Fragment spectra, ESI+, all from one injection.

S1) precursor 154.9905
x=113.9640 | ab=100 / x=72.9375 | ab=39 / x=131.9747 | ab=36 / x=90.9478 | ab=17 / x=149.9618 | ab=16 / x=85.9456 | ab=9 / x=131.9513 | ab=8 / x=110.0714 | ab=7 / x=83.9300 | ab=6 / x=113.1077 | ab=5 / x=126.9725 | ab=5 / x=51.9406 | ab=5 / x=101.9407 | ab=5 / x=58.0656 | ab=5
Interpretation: Likely inorganic or metal-containing ion. Estimated probability 0.80. Eluted at 293 s.

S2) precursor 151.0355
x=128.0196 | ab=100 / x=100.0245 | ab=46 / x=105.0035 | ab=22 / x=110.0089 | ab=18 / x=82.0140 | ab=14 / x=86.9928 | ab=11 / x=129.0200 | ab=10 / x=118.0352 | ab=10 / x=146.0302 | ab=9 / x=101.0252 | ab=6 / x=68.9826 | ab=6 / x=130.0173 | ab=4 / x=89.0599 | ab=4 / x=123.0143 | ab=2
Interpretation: Probably not a sample metabolite as such: magnesium adduct ion, MgC5H7N2O2+. Estimated probability 0.79. Eluted at 295 s.

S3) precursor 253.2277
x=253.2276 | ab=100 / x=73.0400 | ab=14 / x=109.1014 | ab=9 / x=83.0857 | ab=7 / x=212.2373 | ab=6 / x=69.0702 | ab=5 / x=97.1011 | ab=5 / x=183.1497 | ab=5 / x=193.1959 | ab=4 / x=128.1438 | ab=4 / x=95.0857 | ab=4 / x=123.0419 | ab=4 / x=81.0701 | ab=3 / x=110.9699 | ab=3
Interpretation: Ion formula probably C15H29N2O+. Estimated probability 0.80. Eluted at 296 s.
Fragment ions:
253.2276: precursor
193.1959: C14H25+
183.1497: C10H19N2O+
128.1438: C8H18N+
109.1014: C8H13+
97.1011: C7H13+
95.0857: C7H11+
83.0857: C6H11+
81.0701: C6H9+
73.0400: C2H5N2O+
69.0702: C5H9+

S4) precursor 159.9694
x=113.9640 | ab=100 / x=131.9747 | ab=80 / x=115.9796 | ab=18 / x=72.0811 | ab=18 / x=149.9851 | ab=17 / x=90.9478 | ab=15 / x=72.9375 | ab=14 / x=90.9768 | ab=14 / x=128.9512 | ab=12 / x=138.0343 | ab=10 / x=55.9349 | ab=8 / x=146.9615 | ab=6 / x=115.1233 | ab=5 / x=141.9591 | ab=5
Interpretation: Likely inorganic or metal-containing ion. Estimated probability 0.80. Eluted at 298 s.

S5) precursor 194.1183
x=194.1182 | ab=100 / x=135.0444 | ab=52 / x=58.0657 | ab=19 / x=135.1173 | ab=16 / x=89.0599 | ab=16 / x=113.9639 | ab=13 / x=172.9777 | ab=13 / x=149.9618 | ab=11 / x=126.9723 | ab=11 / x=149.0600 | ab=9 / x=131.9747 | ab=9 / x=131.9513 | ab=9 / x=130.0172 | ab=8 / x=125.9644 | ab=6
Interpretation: Ion formula probably C11H16NO2+. Estimated probability 0.62. Eluted at 299 s.
Fragment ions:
194.1182: precursor
149.0600: C9H9O2+
135.1173: C10H15+
135.0444: C8H7O2+
58.0657: C3H8N+
Possible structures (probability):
(3-carboxyphenyl)methyl-trimethylazanium, C[N+](C)(C)Cc1cccc(C(=O)O)c1 as [M]+, p=34%
(4-carboxyphenyl)methyl-trimethylazanium, C[N+](C)(C)Cc1ccc(C(=O)O)cc1 as [M]+, p=12%
1,3-Benzodioxolylbutanamine, CCC(N)Cc1ccc2c(c1)OCO2 as [M+H]+, p=5%
not listed, p=49%

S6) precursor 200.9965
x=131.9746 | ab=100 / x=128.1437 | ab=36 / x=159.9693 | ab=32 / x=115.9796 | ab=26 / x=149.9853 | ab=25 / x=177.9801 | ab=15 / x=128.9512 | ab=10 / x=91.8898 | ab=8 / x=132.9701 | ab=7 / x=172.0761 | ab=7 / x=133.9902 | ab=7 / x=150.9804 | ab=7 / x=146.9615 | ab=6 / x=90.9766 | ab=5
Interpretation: Likely inorganic or metal-containing ion. Estimated probability 0.80. Eluted at 300 s.

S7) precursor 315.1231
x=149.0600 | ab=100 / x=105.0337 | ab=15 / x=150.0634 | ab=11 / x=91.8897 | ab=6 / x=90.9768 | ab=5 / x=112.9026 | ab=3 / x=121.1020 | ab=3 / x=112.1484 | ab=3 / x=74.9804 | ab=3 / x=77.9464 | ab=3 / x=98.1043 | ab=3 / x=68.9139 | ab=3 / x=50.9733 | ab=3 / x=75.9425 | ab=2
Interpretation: [M+H]+ of C18H18O5; best candidate, uncertain: Diethylene glycol dibenzoate, O=C(OCCOCCOC(=O)c1ccccc1)c1ccccc1. A better scan would help confirm this. Estimated probability 0.57. Eluted at 301 s.
Fragment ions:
149.0600: C9H9O2+
105.0337: C7H5O+
Possible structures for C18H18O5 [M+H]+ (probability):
Diethylene glycol dibenzoate, O=C(OCCOCCOC(=O)c1ccccc1)c1ccccc1, p=57%
not listed, p=43%

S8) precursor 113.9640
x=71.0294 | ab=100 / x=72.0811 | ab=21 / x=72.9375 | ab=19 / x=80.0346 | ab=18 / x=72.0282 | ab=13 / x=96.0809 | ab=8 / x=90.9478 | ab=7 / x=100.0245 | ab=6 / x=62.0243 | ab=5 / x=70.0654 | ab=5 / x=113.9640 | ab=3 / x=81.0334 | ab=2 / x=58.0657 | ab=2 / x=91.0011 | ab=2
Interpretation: Unknown. Eluted at 302 s.

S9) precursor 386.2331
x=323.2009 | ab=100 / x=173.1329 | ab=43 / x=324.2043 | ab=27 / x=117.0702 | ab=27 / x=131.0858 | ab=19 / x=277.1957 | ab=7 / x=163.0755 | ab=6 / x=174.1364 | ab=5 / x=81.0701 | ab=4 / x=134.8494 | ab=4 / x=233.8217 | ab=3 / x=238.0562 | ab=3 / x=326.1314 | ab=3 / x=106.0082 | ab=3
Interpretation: [M+NH4]+ of C23H28O4; best candidate, uncertain: CC(C(=O)O)c1ccc(CCCCCc2ccc(C(C)C(=O)O)cc2)cc1. Estimated probability 0.53. Eluted at 303 s.
Fragment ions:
323.2009: C22H27O2+
277.1957: C21H25+
173.1329: C13H17+
163.0755: C10H11O2+
131.0858: C10H11+
117.0702: C9H9+
Possible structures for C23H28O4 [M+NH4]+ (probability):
CC(C(=O)O)c1ccc(CCCCCc2ccc(C(C)C(=O)O)cc2)cc1, p=53%
2-[4-[7-[4-(carboxymethyl)phenyl]heptyl]phenyl]acetic acid, O=C(O)Cc1ccc(CCCCCCCc2ccc(CC(=O)O)cc2)cc1, p=9%
CC(C(=O)O)c1ccc(CC(C)(C)Cc2ccc(C(C)C(=O)O)cc2)cc1, p=5%
not listed, p=33%

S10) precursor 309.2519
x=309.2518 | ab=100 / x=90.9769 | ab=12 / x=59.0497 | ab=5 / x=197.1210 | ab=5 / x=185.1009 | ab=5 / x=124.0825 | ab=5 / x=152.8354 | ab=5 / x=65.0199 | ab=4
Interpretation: Ion formula probably C16H34N2NaO2+. This ion alone may not settle the call. Eluted at 304 s.

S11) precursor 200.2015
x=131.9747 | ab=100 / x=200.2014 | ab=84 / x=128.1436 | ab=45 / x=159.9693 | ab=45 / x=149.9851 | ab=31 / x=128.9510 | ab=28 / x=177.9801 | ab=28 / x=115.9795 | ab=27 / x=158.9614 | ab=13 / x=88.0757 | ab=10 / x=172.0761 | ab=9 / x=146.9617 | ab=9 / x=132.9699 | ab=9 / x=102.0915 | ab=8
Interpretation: Composition C12H26NO+; not identified further. A better scan would help confirm this. Much of the strong signal is not assigned to this ion. Eluted at 308 s.

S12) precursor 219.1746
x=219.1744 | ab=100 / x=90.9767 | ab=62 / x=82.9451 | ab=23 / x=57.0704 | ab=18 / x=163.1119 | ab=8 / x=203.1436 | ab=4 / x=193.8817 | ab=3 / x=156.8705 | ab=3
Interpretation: Ion formula probably C15H23O+. Eluted at 310 s.

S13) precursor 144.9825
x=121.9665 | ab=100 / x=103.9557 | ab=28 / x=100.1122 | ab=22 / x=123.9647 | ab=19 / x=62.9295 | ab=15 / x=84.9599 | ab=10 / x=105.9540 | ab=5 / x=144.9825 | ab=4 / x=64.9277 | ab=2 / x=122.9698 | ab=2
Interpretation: Likely inorganic or metal-containing ion. Estimated probability 0.80. Eluted at 311 s.

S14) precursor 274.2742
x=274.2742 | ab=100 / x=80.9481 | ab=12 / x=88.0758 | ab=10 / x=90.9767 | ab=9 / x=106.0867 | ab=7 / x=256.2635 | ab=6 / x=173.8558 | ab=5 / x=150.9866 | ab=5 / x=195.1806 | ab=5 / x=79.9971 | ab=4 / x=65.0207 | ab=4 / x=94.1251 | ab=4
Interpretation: Composition C16H36NO2+; not identified further. A better scan would help confirm this. Eluted at 313 s.

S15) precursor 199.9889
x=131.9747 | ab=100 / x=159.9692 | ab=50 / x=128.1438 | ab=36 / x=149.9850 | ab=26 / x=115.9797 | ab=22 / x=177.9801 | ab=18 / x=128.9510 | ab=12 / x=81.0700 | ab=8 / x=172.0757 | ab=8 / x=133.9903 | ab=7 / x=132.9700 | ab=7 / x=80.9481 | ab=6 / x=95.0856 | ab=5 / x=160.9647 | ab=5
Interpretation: Likely inorganic or metal-containing ion. Estimated probability 0.80. Eluted at 313 s.

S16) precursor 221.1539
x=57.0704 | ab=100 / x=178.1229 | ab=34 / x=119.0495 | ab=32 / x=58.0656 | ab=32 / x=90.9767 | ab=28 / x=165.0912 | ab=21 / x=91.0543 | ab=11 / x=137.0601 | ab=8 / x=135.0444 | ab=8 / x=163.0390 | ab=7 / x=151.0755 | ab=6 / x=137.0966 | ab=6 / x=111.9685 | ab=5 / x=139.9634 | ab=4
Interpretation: Likely 2,6-Di-tert-butyl-1,4-benzoquinone, CC(C)(C)C1=CC(=O)C=C(C(C)(C)C)C1=O (C14H20O2, [M+H]+). Estimated probability 0.83. Eluted at 316 s.
Fragment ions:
165.0912: C10H13O2+
151.0755: C9H11O2+
137.0966: C9H13O+
137.0601: C8H9O2+
135.0444: C8H7O2+
119.0495: C8H7O+
91.0543: C7H7+
57.0704: C4H9+
Possible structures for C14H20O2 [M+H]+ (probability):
2,6-Di-tert-butyl-1,4-benzoquinone, CC(C)(C)C1=CC(=O)C=C(C(C)(C)C)C1=O, p=83%
CC(C)(C)C1=CC(=O)C(C(C)(C)C)=CC1=O, p=7%
not listed, p=10%

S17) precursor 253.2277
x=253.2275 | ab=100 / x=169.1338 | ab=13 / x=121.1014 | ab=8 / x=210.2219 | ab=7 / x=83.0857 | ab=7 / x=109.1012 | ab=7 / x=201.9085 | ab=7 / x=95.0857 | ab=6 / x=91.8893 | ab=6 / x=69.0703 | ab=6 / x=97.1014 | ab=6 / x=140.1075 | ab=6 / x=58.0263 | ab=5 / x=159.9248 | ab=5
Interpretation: Ion formula probably C15H29N2O+. Estimated probability 0.74. Eluted at 316 s.
Fragment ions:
253.2275: precursor
210.2219: C14H28N+
169.1338: C9H17N2O+
140.1075: C8H14NO+
121.1014: C9H13+
109.1012: C8H13+
97.1014: C7H13+
95.0857: C7H11+
83.0857: C6H11+
69.0703: C5H9+
Possible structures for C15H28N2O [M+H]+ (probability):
bis(4-ethylpiperidin-1-yl)methanone, CCC1CCN(C(=O)N2CCC(CC)CC2)CC1, p=13%
bis(3-ethylpiperidin-1-yl)methanone, CCC1CCCN(C(=O)N2CCCC(CC)C2)C1, p=8%
2-[2-[(E)-dec-6-enyl]-2,4-dihydroimidazol-3-yl]ethanol, CCCC=CCCCCCC1N=CCN1CCO, p=3%
not listed, p=76%

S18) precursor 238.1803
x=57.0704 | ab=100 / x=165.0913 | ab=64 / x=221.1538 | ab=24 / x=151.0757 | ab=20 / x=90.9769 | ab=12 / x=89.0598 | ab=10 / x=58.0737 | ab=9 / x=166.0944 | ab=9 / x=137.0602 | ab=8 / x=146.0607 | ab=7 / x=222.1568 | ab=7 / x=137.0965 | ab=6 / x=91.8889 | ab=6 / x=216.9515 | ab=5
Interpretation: [M+NH4]+ of C14H20O2; best candidate, uncertain: 2,6-Di-tert-butyl-1,4-benzoquinone, CC(C)(C)C1=CC(=O)C=C(C(C)(C)C)C1=O. Estimated probability 0.62. Eluted at 317 s.
Fragment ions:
221.1538: C14H21O2+
165.0913: C10H13O2+
151.0757: C9H11O2+
137.0965: C9H13O+
137.0602: C8H9O2+
57.0704: C4H9+
Possible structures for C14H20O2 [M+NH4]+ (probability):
2,6-Di-tert-butyl-1,4-benzoquinone, CC(C)(C)C1=CC(=O)C=C(C(C)(C)C)C1=O, p=62%
CC(C)(C)C1=CC(=O)C(C(C)(C)C)=CC1=O, p=12%
not listed, p=26%

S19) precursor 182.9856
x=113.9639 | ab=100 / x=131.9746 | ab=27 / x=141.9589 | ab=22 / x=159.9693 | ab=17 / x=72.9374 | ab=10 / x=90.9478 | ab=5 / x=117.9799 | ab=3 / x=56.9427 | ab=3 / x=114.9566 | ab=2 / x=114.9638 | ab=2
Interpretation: Likely inorganic or metal-containing ion. Estimated probability 0.80. Eluted at 317 s.

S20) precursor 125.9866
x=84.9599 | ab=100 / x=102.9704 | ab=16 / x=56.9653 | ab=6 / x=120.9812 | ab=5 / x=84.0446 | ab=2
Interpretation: Probably not a sample metabolite as such: calcium adduct ion, CaC3H4NO2+. Estimated probability 0.65. Eluted at 317 s.

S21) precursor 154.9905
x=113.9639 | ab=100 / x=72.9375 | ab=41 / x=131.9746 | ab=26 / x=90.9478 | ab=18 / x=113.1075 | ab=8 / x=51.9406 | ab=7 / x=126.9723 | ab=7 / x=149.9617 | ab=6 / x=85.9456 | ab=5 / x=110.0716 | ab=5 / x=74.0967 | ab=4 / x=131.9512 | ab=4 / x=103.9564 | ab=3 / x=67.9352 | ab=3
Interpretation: Likely inorganic or metal-containing ion. Estimated probability 0.80. Eluted at 317 s.

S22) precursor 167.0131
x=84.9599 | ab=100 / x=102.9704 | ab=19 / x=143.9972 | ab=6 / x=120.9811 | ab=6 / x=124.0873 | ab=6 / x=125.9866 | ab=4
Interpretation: Likely inorganic or metal-containing ion. Estimated probability 0.80. Eluted at 318 s.

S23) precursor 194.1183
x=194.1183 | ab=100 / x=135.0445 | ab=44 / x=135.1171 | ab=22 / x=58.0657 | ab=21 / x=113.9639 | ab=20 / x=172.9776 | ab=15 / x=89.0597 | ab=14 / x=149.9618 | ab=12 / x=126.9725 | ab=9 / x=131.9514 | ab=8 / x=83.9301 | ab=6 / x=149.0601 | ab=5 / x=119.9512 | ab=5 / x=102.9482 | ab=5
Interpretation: Ion C11H16NO2+, likely [M+H]+ of C11H15NO2; structure open. A better scan would help confirm this. Estimated probability 0.75. Eluted at 320 s.
Fragment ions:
194.1183: precursor
149.0601: C9H9O2+
135.1171: C10H15+
135.0445: C8H7O2+
58.0657: C3H8N+

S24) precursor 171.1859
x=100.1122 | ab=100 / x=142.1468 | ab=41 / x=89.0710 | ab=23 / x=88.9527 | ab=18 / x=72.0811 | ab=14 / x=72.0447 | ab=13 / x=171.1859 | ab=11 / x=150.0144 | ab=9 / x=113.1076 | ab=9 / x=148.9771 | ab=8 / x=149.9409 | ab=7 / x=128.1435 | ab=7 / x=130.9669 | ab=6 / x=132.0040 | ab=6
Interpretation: Ion C10H23N2+, likely [M+H]+ of C10H22N2; structure open. Estimated probability 0.87. Eluted at 322 s.
Fragment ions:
171.1859: precursor
128.1435: C8H18N+
113.1076: C6H13N2+
100.1122: C6H14N+
72.0811: C4H10N+
Possible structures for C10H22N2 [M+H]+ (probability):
N,N,N',N'-tetraethylethene-1,2-diamine, CCN(C=CN(CC)CC)CC, p=17%
not listed, p=83%

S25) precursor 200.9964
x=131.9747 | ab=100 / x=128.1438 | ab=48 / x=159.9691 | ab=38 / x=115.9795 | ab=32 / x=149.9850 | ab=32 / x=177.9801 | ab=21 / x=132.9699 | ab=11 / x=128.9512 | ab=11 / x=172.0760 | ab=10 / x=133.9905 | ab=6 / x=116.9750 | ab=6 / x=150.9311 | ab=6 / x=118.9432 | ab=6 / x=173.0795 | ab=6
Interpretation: Likely inorganic or metal-containing ion. Estimated probability 0.80. Eluted at 323 s.

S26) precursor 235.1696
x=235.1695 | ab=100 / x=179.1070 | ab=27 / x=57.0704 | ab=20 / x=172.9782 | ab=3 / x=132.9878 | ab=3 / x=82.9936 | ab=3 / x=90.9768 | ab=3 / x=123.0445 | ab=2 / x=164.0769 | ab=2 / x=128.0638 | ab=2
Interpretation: Likely 3,5-Ditert-butyl-4-hydroxybenzaldehyde, CC(C)(C)c1cc(C=O)cc(C(C)(C)C)c1O (C15H22O2, [M+H]+). Estimated probability 0.86. Eluted at 324 s.
Fragment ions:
235.1695: precursor
179.1070: C11H15O2+
123.0445: C7H7O2+
57.0704: C4H9+
Possible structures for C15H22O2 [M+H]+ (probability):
3,5-Ditert-butyl-4-hydroxybenzaldehyde, CC(C)(C)c1cc(C=O)cc(C(C)(C)C)c1O, p=86%
3,5-Di-tert-butylsalicylaldehyde, CC(C)(C)c1cc(C=O)c(O)c(C(C)(C)C)c1, p=6%
not listed, p=8%

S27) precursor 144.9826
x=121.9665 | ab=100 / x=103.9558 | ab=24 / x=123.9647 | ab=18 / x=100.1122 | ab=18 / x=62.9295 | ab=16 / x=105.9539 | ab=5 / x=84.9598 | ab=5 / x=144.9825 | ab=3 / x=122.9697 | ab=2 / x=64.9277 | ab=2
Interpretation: Likely inorganic or metal-containing ion. Estimated probability 0.80. Eluted at 332 s.

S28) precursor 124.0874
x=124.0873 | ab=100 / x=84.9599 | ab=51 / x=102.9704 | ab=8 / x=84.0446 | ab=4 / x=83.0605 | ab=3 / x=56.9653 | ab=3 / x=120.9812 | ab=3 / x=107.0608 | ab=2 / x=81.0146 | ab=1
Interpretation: Ion formula probably C6H10N3+. This spectrum alone may not be enough to confirm it. Eluted at 332 s.

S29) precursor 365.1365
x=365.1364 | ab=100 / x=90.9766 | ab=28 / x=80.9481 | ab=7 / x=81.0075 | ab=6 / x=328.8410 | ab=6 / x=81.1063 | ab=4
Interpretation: Composition C20H22NaO5+; not identified further. This ion alone may not settle the call. Eluted at 333 s.
